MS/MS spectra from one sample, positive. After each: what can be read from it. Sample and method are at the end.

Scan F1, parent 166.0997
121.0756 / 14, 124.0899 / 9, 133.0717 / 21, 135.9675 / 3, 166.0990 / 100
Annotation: Ion formula probably C8H12N3O+. This scan alone may not settle the call. Retention time: 584 s.

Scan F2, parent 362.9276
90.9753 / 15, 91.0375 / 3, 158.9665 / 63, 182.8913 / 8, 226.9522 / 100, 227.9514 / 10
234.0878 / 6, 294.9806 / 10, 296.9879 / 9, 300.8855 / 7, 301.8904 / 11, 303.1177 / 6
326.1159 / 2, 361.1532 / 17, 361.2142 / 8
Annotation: Reads as inorganic or metal-containing ion. Estimated probability 0.80. Retention time: 590 s.

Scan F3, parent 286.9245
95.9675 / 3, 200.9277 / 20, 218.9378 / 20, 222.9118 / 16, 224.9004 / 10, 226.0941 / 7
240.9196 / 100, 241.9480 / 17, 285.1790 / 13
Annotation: Reads as inorganic or metal-containing ion. Estimated probability 0.80. Retention time: 596 s.

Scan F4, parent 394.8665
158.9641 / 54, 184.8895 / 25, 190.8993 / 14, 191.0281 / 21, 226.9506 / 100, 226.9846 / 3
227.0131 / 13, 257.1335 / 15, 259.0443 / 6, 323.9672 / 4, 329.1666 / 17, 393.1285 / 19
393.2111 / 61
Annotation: Reads as inorganic or metal-containing ion. Estimated probability 0.80. Retention time: 568 s.

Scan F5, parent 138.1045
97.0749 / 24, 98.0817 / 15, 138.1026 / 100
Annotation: Ion formula probably C7H12N3+. This scan alone may not settle the call. Estimated probability 0.87. Retention time: 588 s.
Peak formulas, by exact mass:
- 97.0749 C5H9N2+
- 138.1026 precursor

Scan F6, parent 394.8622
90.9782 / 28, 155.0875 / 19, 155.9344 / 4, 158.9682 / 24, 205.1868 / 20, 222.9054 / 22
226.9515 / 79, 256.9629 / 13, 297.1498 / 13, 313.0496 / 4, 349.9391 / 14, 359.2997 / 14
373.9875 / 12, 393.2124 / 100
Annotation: Probably not a sample metabolite as such: salt cluster ion, C3H7O8Cl2Na5K+. This scan alone may not settle the call. Estimated probability 0.94. Retention time: 589 s.

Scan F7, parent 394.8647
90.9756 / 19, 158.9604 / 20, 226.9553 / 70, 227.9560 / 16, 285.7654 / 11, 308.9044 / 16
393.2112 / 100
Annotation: Reads as inorganic or metal-containing ion. Estimated probability 0.80. Retention time: 560 s.

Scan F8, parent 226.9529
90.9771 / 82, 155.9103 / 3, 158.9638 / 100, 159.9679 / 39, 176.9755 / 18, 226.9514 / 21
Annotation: Probably not a sample metabolite as such: salt cluster ion, C3HO4F3Na3+. This scan alone may not settle the call. Estimated probability 0.95. Retention time: 559 s.

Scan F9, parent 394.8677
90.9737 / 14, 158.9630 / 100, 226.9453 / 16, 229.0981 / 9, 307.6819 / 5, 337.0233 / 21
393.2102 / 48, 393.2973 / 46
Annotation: Probably not a sample metabolite as such: salt cluster ion, C3H7O8Cl2Na5K+. This scan alone may not settle the call. Estimated probability 0.88. Retention time: 561 s.

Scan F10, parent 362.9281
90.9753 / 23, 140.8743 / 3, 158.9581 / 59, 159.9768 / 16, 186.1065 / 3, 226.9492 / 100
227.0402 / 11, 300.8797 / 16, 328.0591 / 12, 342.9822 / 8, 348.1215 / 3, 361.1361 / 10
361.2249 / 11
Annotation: Reads as inorganic or metal-containing ion. This scan alone may not settle the call. Estimated probability 0.71. Retention time: 593 s.

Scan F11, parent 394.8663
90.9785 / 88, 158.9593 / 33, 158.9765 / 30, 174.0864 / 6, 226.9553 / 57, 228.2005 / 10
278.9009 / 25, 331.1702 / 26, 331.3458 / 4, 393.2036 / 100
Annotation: Reads as inorganic or metal-containing ion. Estimated probability 0.80. Retention time: 563 s.

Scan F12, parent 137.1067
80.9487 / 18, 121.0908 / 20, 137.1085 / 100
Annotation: Ion formula probably C8H13N2+. Retention time: 586 s.

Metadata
Organism or sample type: Homo sapiens
Mass spectrometer: maXis
Material: facial skin swab
Clinical group: healthy
Extract: ethanol-water 1:1
Method: C18 reverse phase, ESI positive, maXis
Data set: Shiseido skin samples
